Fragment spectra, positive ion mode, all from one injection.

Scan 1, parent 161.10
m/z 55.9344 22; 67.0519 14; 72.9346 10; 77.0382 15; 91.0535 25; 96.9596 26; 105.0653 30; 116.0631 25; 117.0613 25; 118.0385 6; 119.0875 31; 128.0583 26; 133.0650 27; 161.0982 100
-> Reads as inorganic or metal-containing ion. A better scan would help confirm this. Retention 12.5 min.

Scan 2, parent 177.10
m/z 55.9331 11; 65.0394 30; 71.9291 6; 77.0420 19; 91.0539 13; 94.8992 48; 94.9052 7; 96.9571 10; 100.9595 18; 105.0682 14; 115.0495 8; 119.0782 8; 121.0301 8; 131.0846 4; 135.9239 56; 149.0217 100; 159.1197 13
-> Reads as inorganic or metal-containing ion. A better scan would help confirm this. Retention 12.5 min.

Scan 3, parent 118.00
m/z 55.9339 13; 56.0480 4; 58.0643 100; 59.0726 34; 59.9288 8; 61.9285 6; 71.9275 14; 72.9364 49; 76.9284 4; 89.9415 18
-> Reads as inorganic or metal-containing ion. Retention 12.5 min.

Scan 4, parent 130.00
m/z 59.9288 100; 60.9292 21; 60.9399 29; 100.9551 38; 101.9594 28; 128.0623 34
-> Reads as inorganic or metal-containing ion. Retention 12.5 min.

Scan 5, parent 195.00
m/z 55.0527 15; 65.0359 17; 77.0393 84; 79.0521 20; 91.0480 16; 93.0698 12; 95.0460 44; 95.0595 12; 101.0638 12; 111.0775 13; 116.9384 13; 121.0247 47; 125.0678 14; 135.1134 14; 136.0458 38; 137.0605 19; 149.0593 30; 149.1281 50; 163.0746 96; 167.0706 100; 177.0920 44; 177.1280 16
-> Not annotated. Retention 12.5 min.

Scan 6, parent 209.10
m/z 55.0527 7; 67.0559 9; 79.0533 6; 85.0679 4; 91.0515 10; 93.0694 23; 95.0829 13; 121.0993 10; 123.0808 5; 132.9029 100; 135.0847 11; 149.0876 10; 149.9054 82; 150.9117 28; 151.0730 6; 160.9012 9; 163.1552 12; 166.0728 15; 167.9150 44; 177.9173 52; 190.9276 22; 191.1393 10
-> Reads as inorganic or metal-containing ion. Retention 12.5 min.

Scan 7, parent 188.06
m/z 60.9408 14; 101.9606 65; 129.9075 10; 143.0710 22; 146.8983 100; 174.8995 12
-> Reads as inorganic or metal-containing ion. A better scan would help confirm this. Retention 12.5 min.

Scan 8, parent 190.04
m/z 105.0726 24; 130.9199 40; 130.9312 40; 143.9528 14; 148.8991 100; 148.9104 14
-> Reads as inorganic or metal-containing ion. A better scan would help confirm this. Retention 12.5 min.

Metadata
Organism or sample type: Mus musculus
Mass spectrometer: ABI Sciex 5600 TripleTOF
Preparation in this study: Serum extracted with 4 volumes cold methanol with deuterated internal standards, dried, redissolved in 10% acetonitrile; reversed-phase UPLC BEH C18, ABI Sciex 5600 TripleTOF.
Treatment: none (chow diet)
Genotype: Ahr heterozygous (Ahr+/-)
Material: serum
Sample: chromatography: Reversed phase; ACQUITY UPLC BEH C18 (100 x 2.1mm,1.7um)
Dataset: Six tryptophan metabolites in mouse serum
